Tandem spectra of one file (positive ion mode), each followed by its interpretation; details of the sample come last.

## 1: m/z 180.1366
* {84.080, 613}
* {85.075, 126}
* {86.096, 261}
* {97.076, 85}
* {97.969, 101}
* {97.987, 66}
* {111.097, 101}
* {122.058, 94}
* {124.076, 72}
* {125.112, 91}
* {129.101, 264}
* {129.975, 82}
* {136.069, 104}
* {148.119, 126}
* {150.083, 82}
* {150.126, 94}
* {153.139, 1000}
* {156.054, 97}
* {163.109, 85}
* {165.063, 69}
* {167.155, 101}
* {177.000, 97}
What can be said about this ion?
By mass alone: 86.096 C5H12N+, 84.080 C5H10N+. No formula scored well. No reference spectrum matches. RT = 60 s

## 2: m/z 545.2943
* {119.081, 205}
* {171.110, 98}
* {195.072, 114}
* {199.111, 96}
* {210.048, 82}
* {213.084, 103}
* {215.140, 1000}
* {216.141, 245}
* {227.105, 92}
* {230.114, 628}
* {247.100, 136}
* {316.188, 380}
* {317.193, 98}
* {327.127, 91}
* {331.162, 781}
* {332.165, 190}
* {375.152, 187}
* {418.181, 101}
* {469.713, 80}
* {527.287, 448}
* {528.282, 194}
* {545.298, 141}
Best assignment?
Assigned ions: 230.114 C9H16N3O4+, 215.140 C10H19N2O3+. Likely formula C23H40N6O9 ([M+H]+, ion C23H41N6O9+). (p = 0.77). RT = 60 s.
Possible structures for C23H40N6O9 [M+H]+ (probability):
- CC(C)C(NC(=O)C1CCCN1C(=O)C(NC(=O)C(CCC(N)=O)NC(=O)C(N)C(C)O)C(C)O)C(=O)O (in silico): 0.12
- other: 0.88

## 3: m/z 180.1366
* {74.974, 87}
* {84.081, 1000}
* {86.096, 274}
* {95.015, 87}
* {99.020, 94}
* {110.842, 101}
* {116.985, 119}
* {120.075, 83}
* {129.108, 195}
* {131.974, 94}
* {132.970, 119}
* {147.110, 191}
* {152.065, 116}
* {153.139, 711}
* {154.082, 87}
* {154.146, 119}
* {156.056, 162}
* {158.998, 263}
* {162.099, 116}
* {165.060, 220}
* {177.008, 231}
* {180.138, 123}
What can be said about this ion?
By mass alone: 86.096 C5H12N+, 84.081 C5H10N+. No formula scored well. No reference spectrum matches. RT = 61 s

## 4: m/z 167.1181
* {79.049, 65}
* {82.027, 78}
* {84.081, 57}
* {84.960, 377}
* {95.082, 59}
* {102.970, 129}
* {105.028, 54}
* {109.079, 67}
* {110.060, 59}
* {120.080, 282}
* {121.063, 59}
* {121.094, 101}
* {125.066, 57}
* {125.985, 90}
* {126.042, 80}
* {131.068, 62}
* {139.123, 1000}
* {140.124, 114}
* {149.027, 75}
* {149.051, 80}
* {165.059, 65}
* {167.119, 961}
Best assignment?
Precursor loses CO to 139.123. By mass alone: 139.123 C8H15N2+, 110.060 C6H8NO+, 84.081 C5H10N+. No formula scored well. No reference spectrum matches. RT = 62 s

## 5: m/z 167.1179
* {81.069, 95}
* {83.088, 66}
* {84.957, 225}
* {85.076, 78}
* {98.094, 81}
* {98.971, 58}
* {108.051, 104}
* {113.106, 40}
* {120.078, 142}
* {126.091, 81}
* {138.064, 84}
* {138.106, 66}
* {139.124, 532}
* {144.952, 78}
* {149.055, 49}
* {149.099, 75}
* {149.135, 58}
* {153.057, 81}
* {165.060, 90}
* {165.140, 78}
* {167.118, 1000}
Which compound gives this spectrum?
Likely formula C9H14N2O ([M+H]+, ion C9H15N2O+). RT = 63 s

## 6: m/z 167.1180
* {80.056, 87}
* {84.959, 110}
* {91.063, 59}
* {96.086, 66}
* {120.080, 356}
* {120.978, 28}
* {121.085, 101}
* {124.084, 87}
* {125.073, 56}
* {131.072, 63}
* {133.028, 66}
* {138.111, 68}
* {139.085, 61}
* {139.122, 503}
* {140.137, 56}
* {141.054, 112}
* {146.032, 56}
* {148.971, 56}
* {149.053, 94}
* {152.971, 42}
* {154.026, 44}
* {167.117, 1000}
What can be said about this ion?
Precursor loses CO to 139.122. Assigned ions: 139.122 C8H15N2+, 120.080 C8H10N+. Likely formula C9H14N2O ([M+H]+, ion C9H15N2O+). RT = 64 s

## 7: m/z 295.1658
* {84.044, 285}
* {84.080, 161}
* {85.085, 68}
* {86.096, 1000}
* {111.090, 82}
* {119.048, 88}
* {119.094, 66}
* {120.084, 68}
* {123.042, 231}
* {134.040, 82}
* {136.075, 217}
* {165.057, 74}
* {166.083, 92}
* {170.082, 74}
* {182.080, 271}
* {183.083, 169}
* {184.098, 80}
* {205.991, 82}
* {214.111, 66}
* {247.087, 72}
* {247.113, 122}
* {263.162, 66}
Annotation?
Likely Ile-Tyr, CCC(C)C(N)C(=O)NC(Cc1ccc(O)cc1)C(=O)O or a close isomer (C15H22N2O4, [M+H]+). Likely class: Carboxylic acids and derivatives. (p = 0.75). RT = 65 s.
Possible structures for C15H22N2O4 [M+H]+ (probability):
- Ile-Tyr, CCC(C)C(N)C(=O)NC(Cc1ccc(O)cc1)C(=O)O: 0.41
- H-Leu-Tyr-OH, CC(C)CC(N)C(=O)NC(Cc1ccc(O)cc1)C(=O)O: 0.18
- other: 0.41

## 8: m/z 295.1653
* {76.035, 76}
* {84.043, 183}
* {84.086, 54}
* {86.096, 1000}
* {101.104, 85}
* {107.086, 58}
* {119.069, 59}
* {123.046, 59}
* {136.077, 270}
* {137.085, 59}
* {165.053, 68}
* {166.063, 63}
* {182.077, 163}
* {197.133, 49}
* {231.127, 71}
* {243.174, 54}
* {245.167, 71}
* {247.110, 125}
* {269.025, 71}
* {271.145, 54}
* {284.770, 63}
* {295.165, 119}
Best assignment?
[M+H]+ of C15H22N2O4; a weak lead is Ile-Tyr, CCC(C)C(N)C(=O)NC(Cc1ccc(O)cc1)C(=O)O or something close to it. Likely class: Carboxylic acids and derivatives. (p = 0.58). RT = 65 s.
Possible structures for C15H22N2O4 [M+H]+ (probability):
- H-Leu-Tyr-OH, CC(C)CC(N)C(=O)NC(Cc1ccc(O)cc1)C(=O)O: 0.15
- Ile-Tyr, CCC(C)C(N)C(=O)NC(Cc1ccc(O)cc1)C(=O)O: 0.12
- other: 0.73

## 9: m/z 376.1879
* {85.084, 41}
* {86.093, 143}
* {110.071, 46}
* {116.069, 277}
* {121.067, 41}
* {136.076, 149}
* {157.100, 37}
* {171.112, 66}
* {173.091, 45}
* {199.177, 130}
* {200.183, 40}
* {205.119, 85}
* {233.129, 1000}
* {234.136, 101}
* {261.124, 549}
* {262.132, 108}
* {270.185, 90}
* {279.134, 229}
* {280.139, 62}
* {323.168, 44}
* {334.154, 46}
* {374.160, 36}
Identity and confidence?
Fragment formulas: 279.134 C14H19N2O4+, 261.124 C14H17N2O3+, 233.129 C13H17N2O2+. Likely Pro-Tyr-Pro, O=C(NC(Cc1ccc(O)cc1)C(=O)N1CCCC1C(=O)O)C1CCCN1 or a close isomer (C19H25N3O5, [M+H]+). (p = 0.71). RT = 66 s.
Possible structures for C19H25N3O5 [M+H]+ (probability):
- Pro-Tyr-Pro, O=C(NC(Cc1ccc(O)cc1)C(=O)N1CCCC1C(=O)O)C1CCCN1: 0.71
- other: 0.29

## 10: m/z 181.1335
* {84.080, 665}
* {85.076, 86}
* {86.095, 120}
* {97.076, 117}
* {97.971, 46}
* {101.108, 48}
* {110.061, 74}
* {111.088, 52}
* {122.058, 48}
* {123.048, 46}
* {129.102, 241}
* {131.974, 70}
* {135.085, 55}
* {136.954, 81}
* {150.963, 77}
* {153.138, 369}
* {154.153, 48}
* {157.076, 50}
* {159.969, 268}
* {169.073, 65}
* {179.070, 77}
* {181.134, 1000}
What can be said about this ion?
Precursor loses CO to 153.138. Likely formula C10H16N2O ([M+H]+, ion C10H17N2O+). (p = 0.84). RT = 67 s

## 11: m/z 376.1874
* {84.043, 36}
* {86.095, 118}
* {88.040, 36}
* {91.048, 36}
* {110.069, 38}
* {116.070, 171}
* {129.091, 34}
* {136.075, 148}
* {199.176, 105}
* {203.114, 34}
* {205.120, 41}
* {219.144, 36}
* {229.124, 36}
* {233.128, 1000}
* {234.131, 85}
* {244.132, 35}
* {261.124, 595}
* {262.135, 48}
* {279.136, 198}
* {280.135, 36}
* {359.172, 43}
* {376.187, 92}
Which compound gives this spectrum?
Likely Pro-Tyr-Pro, O=C(NC(Cc1ccc(O)cc1)C(=O)N1CCCC1C(=O)O)C1CCCN1 or a close isomer (C19H25N3O5, [M+H]+). (p = 0.71). RT = 67 s.
Possible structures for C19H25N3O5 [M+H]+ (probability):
- Pro-Tyr-Pro, O=C(NC(Cc1ccc(O)cc1)C(=O)N1CCCC1C(=O)O)C1CCCN1: 0.71
- other: 0.29

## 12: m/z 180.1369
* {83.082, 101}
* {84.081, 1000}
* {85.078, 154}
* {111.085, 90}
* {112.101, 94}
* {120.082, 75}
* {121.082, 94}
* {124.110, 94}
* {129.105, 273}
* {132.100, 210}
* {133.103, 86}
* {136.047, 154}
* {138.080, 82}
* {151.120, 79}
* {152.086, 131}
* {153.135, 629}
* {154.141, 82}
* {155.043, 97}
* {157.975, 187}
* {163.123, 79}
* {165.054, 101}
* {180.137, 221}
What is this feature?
Best ion formula, uncertain: C11H18NO+. A better scan would help confirm this. Some main peaks are unassigned, so the spectrum may be mixed. RT = 67 s

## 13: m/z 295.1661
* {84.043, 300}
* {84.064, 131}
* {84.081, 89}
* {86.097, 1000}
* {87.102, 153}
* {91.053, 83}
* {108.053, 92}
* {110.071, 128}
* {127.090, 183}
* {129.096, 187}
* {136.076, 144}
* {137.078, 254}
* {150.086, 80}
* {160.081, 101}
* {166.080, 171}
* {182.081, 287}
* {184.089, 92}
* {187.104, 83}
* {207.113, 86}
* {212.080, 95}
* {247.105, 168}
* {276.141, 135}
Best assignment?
Peaks explained: 247.105 C13H15N2O3+, 182.081 C9H12NO3+, 136.076 C8H10NO+, 86.097 C5H12N+, 84.081 C5H10N+, 84.043 C4H6NO+. Best ion formula, uncertain: C15H23N2O4+. (p = 0.60). RT = 67 s.
Possible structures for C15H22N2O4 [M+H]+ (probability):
- H-Leu-Tyr-OH, CC(C)CC(N)C(=O)NC(Cc1ccc(O)cc1)C(=O)O: 0.10
- Ile-Tyr, CCC(C)C(N)C(=O)NC(Cc1ccc(O)cc1)C(=O)O: 0.04
- other: 0.86

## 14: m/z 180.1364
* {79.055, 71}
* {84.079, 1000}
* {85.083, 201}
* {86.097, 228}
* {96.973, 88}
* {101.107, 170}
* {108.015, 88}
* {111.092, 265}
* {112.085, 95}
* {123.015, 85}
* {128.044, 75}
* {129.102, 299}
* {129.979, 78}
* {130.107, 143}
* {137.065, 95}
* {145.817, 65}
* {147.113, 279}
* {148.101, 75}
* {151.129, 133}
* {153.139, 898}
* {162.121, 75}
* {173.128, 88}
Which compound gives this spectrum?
By mass alone: 111.092 C6H11N2+, 101.107 C5H13N2+, 86.097 C5H12N+. No formula scored well. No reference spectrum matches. RT = 68 s

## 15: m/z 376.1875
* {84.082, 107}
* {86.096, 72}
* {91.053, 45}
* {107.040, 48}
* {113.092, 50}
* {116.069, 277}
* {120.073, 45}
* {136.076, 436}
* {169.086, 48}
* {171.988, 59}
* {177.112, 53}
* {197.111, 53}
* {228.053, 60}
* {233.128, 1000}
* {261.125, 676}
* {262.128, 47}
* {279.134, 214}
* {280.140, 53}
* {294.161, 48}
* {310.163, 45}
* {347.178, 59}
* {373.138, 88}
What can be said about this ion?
[M+H]+ of C19H25N3O5; a weak lead is Pro-Tyr-Pro, O=C(NC(Cc1ccc(O)cc1)C(=O)N1CCCC1C(=O)O)C1CCCN1 or something close to it. (p = 0.55). RT = 68 s.
Possible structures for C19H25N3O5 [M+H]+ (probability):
- Pro-Tyr-Pro, O=C(NC(Cc1ccc(O)cc1)C(=O)N1CCCC1C(=O)O)C1CCCN1: 0.55
- Tyr-Pro-Pro, NC(Cc1ccc(O)cc1)C(=O)N1CCCC1C(=O)N1CCCC1C(=O)O: 0.04
- other: 0.41

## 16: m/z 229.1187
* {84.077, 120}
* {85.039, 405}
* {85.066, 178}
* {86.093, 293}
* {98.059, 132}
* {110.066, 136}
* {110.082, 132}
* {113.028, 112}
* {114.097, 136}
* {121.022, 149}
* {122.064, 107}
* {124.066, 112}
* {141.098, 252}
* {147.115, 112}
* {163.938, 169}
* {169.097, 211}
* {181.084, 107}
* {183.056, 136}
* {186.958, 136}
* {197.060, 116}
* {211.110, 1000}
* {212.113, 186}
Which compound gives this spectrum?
Precursor loses C2H4O2 to 169.097. The ion is C10H17N2O4+. A better scan would help confirm this. RT = 68 s

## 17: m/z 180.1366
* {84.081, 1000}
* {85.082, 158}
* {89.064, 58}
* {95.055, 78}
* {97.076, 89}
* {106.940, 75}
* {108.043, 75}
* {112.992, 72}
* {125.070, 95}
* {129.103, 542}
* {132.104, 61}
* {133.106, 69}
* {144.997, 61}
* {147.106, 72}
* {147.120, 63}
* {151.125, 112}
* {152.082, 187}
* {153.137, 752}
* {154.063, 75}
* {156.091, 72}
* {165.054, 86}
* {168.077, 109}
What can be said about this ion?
By mass alone: 84.081 C5H10N+. No formula scored well. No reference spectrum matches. RT = 69 s

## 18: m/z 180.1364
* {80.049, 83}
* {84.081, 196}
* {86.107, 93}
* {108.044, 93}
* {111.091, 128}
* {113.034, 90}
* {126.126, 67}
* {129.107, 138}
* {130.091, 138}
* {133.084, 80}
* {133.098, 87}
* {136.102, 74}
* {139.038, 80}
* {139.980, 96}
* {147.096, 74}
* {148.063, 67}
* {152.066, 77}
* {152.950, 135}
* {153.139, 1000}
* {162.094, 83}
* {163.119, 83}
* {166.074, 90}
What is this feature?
By mass alone: 111.091 C6H11N2+, 84.081 C5H10N+, 80.049 C5H6N+. No formula scored well. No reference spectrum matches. RT = 70 s

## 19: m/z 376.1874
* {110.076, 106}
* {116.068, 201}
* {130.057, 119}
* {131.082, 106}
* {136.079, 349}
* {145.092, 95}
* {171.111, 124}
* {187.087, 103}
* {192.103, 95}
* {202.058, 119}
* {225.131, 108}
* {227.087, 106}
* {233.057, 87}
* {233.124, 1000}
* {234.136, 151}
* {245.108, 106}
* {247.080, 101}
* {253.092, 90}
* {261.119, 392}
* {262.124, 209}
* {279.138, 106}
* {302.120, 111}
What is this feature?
Main product ions: 245.108 C17H13N2+, 131.082 C5H11N2O2+. Best ion formula, uncertain: C19H26N3O5+. RT = 70 s

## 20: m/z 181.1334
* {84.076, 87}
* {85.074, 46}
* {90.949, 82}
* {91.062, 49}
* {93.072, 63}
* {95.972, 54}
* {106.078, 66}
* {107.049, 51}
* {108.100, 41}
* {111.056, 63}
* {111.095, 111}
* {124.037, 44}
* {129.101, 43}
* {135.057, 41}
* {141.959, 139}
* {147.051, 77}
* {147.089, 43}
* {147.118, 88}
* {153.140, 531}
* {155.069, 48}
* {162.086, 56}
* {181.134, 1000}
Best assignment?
Peaks explained: 129.101 C6H13N2O+, 111.056 C5H7N2O+, 107.049 C7H7O+. Likely formula C10H16N2O ([M+H]+, ion C10H17N2O+). RT = 71 s

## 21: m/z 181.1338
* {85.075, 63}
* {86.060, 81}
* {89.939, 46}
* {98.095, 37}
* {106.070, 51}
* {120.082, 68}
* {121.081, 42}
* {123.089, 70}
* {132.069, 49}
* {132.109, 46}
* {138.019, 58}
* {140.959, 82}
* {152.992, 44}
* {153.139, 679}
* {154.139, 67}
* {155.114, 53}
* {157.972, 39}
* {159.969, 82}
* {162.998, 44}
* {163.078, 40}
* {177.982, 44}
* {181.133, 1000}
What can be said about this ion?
Precursor loses CO to 153.139. Likely formula C10H16N2O ([M+H]+, ion C10H17N2O+). (p = 0.84). RT = 72 s

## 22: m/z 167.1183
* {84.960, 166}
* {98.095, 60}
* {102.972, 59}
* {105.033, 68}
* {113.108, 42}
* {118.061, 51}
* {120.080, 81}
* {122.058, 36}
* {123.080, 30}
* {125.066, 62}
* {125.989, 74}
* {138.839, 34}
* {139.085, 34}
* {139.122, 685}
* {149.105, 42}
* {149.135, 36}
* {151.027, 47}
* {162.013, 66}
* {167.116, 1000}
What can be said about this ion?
Precursor loses CO to 139.122. Likely formula C9H14N2O ([M+H]+, ion C9H15N2O+). (p = 0.81). RT = 72 s.
Possible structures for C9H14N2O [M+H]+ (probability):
- 2-(1-propan-2-ylcyclopropyl)-1,4-dihydroimidazol-5-one, CC(C)C1(C2=NCC(=O)N2)CC1: 0.07
- 2,3a-dimethyl-4,5,6,7-tetrahydroindazol-3-one, CN1N=C2CCCCC2(C)C1=O: 0.04
- 3,4,4a,5,6,7-hexahydro-2H-cinnoline-1-carbaldehyde, O=CN1NCCC2CCCC=C21: 0.03
- other: 0.86

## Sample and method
Source given for the study: Homo sapiens
Instrument: maXis
Preparation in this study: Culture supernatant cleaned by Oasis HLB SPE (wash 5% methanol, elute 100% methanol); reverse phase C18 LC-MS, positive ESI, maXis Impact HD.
Setting: anaerobic
Extract: SPE, 100% methanol elution
Method: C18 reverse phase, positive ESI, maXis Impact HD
Medium: reinforced clostridial medium
Strain: Oribacterium sinus F0268
Material: culture supernatant
Project: HMP cultures full set
